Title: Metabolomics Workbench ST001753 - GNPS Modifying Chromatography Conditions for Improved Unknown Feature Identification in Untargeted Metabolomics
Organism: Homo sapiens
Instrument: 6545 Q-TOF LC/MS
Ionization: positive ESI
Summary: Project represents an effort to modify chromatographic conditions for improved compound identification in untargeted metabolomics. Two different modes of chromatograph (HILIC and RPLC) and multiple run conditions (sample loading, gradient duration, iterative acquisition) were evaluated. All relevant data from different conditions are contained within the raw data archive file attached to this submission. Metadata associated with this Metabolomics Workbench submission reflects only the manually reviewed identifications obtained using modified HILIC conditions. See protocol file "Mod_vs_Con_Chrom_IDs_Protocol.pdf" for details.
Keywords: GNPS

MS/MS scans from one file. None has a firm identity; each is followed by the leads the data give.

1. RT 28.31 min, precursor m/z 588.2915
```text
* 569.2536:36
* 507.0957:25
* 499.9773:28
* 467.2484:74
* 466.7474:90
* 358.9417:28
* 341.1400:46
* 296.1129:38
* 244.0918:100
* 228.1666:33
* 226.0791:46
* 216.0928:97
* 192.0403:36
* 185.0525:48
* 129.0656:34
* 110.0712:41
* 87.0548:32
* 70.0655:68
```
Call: Small ions: 129.0656 C5H9N2O2+, 110.0712 C5H8N3+, 87.0548 C3H7N2O+, 70.0655 C4H8N+. Possible markers: 110.0712 (histidine immonium), 70.0655 (proline immonium).

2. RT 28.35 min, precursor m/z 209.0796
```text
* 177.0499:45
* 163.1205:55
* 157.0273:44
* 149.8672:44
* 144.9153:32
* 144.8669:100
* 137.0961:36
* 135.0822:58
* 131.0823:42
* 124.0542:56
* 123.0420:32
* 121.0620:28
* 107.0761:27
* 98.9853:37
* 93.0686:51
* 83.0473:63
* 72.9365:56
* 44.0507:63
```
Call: Tentative composition C11H13O4+. This scan alone may not settle the call. Some main peaks are unassigned, so the spectrum may be mixed.

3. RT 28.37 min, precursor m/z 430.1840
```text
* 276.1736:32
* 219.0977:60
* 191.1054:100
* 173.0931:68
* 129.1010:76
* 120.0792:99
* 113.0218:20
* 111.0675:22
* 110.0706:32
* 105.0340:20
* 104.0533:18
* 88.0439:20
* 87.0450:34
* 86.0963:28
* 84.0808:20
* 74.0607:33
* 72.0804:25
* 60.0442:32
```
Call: Small ions: 110.0706 C5H8N3+, 86.0963 C5H12N+, 84.0808 C5H10N+, 74.0607 C3H8NO+, 72.0804 C4H10N+, 60.0442 C2H6NO+. Possible markers: 110.0706 (histidine immonium), 86.0963 (leucine or isoleucine immonium), 84.0808 (lysine or pipecolate immonium).

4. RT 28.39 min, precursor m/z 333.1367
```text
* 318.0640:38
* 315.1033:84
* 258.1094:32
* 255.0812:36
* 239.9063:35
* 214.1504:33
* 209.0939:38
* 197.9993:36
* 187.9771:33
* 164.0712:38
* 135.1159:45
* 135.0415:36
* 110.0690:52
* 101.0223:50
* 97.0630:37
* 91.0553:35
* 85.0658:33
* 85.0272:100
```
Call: Small ions: 135.1159 C10H15+, 101.0223 C4H5O3+.

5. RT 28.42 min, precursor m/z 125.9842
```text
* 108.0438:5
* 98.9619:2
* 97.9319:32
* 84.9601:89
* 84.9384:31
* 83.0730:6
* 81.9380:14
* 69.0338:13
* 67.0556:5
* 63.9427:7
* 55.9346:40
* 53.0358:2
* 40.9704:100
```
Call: Reads as inorganic or metal-containing ion. Estimated probability 0.80.

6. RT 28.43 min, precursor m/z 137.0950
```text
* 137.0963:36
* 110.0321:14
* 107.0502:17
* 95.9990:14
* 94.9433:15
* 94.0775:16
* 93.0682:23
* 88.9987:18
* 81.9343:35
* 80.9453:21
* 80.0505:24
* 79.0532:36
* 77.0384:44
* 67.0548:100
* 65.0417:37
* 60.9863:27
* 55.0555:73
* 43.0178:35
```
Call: Fragments: 79.0532 C6H7+, 77.0384 C6H5+, 67.0548 C5H7+. Tentative composition C9H13O+.

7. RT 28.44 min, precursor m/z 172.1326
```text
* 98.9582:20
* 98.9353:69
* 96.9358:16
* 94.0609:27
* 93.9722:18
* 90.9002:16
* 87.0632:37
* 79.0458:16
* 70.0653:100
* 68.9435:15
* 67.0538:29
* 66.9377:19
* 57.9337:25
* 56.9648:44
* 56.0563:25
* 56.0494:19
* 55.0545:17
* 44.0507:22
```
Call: Fragment formulas: 70.0653 C4H8N+, 67.0538 C5H7+, 56.0494 C3H6N+. Ion C9H18NO2+, likely [M+H]+ of C9H17NO2; structure open. Some main peaks are unassigned, so the spectrum may be mixed.

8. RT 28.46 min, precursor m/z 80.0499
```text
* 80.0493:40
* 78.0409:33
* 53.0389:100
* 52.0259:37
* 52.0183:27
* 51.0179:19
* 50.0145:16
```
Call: Neutral losses: HCN to 53.0389, C2H4 to 52.0183. Small ions: 53.0389 C4H5+, 52.0183 C3H2N+.

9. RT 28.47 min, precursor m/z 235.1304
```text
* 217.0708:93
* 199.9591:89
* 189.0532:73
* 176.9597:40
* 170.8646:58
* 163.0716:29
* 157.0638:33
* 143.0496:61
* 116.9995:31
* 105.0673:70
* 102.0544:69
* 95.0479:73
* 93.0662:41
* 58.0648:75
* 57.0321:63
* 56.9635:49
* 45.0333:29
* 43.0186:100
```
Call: Small ions: 58.0648 C3H8N+, 45.0333 C2H5O+, 43.0186 C2H3O+.

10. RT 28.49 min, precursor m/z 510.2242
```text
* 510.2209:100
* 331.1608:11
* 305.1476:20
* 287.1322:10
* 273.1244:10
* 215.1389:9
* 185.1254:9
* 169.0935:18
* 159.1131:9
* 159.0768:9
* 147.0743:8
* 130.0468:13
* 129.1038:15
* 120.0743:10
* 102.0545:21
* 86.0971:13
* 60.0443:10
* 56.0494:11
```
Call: Small ions: 102.0545 C4H8NO2+, 86.0971 C5H12N+, 60.0443 C2H6NO+, 56.0494 C3H6N+. Possible markers: 86.0971 (leucine or isoleucine immonium).

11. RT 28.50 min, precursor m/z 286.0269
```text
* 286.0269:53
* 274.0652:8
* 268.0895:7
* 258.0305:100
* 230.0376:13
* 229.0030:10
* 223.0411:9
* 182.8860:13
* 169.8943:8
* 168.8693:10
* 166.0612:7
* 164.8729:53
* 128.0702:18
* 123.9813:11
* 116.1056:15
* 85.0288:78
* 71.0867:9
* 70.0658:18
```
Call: Small ions: 85.0288 C4H5O2+, 70.0658 C4H8N+. Possible markers: 70.0658 (proline immonium).

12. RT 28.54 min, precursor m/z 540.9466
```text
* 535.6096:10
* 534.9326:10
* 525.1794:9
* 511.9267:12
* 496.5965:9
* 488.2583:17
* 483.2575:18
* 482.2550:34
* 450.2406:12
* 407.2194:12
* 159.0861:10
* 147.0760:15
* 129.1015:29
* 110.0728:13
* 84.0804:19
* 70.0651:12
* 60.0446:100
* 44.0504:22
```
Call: Small ions: 147.0760 C5H11N2O3+, 84.0804 C5H10N+, 70.0651 C4H8N+, 60.0446 C2H6NO+. Possible markers: 84.0804 (lysine or pipecolate immonium).

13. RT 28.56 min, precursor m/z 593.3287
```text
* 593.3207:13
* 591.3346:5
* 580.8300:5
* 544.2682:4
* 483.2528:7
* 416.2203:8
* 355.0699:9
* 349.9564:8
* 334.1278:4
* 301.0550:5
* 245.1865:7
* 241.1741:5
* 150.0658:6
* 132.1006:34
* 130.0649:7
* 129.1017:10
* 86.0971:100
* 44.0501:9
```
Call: Small ions: 130.0649 C9H8N+, 86.0971 C5H12N+, 44.0501 C2H6N+. Possible markers: 86.0971 (leucine or isoleucine immonium).

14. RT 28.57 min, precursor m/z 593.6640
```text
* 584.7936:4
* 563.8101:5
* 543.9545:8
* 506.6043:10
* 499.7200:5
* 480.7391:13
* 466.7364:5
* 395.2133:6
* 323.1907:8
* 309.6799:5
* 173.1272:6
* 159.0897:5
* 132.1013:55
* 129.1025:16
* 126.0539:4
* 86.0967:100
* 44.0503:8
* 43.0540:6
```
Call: Small ions: 129.1025 C6H13N2O+, 86.0967 C5H12N+, 43.0540 C3H7+. Possible markers: 86.0967 (leucine or isoleucine immonium).

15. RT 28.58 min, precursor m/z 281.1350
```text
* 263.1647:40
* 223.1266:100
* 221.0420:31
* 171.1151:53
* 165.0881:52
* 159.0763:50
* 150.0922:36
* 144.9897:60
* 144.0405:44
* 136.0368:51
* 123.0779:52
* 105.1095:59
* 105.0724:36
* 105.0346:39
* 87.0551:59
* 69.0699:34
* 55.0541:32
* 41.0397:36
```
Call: Small ions: 159.0763 C6H11N2O3+, 87.0551 C3H7N2O+, 69.0699 C5H9+, 55.0541 C4H7+.

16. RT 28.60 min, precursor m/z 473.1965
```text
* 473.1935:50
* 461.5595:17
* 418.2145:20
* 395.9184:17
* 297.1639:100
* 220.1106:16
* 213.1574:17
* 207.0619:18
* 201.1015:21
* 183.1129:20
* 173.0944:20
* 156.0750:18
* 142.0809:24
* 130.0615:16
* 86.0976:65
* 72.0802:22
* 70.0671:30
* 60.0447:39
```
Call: Neutral losses: C6H8O6 to 297.1639. Small ions: 72.0802 C4H10N+, 60.0447 C2H6NO+.

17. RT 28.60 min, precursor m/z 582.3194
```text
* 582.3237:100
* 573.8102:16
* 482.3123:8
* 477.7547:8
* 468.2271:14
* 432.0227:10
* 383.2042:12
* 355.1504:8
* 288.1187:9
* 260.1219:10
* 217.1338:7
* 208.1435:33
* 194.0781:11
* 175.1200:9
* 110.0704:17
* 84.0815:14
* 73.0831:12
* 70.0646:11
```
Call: Small ions: 110.0704 C5H8N3+, 84.0815 C5H10N+, 70.0646 C4H8N+. Possible markers: 110.0704 (histidine immonium), 84.0815 (lysine or pipecolate immonium), 70.0646 (proline immonium).

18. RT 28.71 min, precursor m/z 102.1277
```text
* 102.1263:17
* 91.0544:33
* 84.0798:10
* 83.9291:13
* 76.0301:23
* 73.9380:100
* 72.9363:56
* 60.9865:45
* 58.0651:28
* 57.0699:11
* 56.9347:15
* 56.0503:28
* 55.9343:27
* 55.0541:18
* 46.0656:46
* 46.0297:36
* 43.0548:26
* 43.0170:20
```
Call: Neutral losses: C2H7N to 57.0699, C4H8 to 46.0656, C3H9N to 43.0548. Ion C6H16N+, likely [M+H]+ of C6H15N; structure open. Some main peaks are unassigned, so the spectrum may be mixed.

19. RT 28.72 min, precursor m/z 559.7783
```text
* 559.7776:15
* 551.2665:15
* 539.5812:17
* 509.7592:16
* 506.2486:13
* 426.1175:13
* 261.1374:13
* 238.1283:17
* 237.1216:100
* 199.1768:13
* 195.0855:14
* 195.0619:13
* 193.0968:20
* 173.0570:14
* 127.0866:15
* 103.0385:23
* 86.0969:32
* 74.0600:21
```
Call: Small ions: 127.0866 C6H11N2O+, 103.0385 C4H7O3+, 86.0969 C5H12N+, 74.0600 C3H8NO+. Possible markers: 86.0969 (leucine or isoleucine immonium).

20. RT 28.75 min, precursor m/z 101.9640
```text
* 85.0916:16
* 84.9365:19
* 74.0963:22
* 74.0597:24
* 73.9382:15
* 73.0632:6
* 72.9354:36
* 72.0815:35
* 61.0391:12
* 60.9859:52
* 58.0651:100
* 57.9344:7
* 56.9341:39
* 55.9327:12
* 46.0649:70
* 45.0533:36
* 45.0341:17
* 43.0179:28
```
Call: Neutral losses: NH3 to 84.9365.

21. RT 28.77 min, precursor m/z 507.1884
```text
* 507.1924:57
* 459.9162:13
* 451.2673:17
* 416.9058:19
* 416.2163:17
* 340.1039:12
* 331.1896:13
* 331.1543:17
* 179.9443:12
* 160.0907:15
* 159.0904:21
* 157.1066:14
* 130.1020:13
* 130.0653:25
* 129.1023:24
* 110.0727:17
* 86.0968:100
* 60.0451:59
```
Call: Small ions: 130.0653 C9H8N+, 129.1023 C6H13N2O+, 86.0968 C5H12N+, 60.0451 C2H6NO+. Possible markers: 130.0653 (indole methylene), 86.0968 (leucine or isoleucine immonium). Formula candidates: C19H37N2NaO8PS+, score 0.19.

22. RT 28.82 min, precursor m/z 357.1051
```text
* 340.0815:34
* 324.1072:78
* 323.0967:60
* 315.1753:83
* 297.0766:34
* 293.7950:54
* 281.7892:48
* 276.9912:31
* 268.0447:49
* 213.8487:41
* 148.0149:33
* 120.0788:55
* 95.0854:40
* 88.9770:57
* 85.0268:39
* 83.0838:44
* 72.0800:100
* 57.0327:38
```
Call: Small ions: 95.0854 C7H11+, 72.0800 C4H10N+, 57.0327 C3H5O+.

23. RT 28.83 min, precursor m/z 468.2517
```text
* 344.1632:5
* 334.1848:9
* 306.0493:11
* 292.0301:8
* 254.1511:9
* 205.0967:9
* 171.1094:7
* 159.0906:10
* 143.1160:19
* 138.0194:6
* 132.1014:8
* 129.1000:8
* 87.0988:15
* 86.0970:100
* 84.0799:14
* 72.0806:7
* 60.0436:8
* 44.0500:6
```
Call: Small ions: 86.0970 C5H12N+, 84.0799 C5H10N+, 72.0806 C4H10N+, 60.0436 C2H6NO+, 44.0500 C2H6N+. Possible markers: 86.0970 (leucine or isoleucine immonium).

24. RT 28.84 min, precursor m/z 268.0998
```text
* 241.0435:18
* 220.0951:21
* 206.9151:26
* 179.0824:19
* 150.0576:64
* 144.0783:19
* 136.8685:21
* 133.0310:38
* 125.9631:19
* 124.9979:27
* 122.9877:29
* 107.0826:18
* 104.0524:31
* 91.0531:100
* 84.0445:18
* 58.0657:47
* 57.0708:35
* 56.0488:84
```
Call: Main product ions: 150.0576 C5H12NO2S+, 56.0488 C3H6N+. The ion is C13H18NO3S+.

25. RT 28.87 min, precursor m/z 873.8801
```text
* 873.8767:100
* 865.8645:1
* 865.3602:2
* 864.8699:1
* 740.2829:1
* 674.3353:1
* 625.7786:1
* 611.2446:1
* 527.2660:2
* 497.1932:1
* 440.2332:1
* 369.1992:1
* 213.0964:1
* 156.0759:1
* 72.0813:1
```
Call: Small ions: 156.0759 C6H10N3O2+, 72.0813 C4H10N+.
